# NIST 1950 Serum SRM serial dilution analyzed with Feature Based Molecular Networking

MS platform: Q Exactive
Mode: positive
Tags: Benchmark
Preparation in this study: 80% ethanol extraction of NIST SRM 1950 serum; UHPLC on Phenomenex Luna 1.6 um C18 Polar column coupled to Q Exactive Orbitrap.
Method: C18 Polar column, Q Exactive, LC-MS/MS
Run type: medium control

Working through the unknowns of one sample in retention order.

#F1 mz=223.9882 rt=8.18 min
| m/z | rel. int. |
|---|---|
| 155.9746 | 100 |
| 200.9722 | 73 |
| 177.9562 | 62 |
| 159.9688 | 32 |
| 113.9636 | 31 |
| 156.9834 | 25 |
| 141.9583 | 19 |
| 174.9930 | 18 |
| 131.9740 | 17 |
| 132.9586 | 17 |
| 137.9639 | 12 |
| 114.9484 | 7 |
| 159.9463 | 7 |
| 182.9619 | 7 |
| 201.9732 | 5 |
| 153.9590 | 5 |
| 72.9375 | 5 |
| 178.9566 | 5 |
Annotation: Reads as inorganic or metal-containing ion.

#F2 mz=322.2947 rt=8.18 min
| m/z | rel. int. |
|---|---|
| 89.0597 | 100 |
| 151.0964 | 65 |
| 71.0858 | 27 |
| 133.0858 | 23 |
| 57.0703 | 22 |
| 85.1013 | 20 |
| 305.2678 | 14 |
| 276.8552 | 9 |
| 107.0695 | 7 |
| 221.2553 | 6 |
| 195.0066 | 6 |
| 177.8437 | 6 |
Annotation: [M+NH4]+ of C17H36O4; probably 2-[2-(2-undecoxyethoxy)ethoxy]ethanol, CCCCCCCCCCCOCCOCCOCCO or a near isomer. Likely class: Organooxygen compounds.
Candidates for C17H36O4 [M+NH4]+, with the chance of each: 72% 2-[2-(2-undecoxyethoxy)ethoxy]ethanol, CCCCCCCCCCCOCCOCCOCCO; 28% none of these
Fragment ions: 57.0703 C4H9+; 71.0858 C5H11+; 85.1013 C6H13+; 107.0695 C4H11O3+; 151.0964 C6H15O4+; 305.2678 C17H37O4+ (loss of NH3)

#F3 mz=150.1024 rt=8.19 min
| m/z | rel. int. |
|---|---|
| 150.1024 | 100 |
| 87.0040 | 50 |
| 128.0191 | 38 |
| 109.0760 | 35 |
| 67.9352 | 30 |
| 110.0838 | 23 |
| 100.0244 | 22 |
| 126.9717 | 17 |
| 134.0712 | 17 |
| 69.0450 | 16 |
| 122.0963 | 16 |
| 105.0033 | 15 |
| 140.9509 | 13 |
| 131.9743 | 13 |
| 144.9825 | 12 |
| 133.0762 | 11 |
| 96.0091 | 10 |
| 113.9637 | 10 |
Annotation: Best ion formula, uncertain: C8H12N3+. This spectrum alone may not be enough to confirm it.

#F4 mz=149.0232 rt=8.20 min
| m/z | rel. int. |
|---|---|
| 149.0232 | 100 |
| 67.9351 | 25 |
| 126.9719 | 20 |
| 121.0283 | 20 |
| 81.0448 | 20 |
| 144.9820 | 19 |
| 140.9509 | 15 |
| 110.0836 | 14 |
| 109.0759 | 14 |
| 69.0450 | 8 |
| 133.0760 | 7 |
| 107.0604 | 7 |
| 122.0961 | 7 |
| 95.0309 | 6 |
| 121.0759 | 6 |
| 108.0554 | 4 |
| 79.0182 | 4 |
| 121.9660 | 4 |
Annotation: Ion formula C8H5O3+; adduct and structure open. This scan alone may not settle the call.

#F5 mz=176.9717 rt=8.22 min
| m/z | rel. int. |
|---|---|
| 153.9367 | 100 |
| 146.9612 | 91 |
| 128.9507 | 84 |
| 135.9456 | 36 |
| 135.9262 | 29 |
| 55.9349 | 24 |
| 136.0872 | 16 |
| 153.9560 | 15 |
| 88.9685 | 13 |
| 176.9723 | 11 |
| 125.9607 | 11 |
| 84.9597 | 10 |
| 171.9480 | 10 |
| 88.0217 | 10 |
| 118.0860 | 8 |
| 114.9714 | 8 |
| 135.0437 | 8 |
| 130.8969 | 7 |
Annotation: Reads as inorganic or metal-containing ion.

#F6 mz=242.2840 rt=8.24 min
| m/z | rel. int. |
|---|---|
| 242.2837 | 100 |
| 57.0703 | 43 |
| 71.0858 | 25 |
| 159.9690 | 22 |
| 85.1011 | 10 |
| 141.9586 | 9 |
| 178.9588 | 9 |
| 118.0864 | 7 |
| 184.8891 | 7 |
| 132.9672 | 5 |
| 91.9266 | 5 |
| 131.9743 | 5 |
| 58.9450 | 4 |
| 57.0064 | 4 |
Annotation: Ion formula C16H36N+; adduct and structure open. Likely class: Organonitrogen compounds. This scan alone may not settle the call.
Fragment ions: 57.0703 C4H9+; 71.0858 C5H11+; 85.1011 C6H13+; 242.2837 C16H36N+ precursor

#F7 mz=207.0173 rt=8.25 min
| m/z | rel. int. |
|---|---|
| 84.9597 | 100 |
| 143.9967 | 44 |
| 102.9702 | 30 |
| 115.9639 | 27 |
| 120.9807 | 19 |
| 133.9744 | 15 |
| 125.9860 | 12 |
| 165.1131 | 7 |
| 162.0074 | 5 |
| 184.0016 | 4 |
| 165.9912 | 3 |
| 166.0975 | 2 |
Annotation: Reads as inorganic or metal-containing ion.

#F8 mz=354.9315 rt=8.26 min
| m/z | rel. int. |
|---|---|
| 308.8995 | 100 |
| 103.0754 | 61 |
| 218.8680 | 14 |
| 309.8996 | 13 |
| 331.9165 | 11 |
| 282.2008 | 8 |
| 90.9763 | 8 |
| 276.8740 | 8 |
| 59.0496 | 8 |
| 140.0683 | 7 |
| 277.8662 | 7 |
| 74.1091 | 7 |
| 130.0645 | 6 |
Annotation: Reads as inorganic or metal-containing ion.
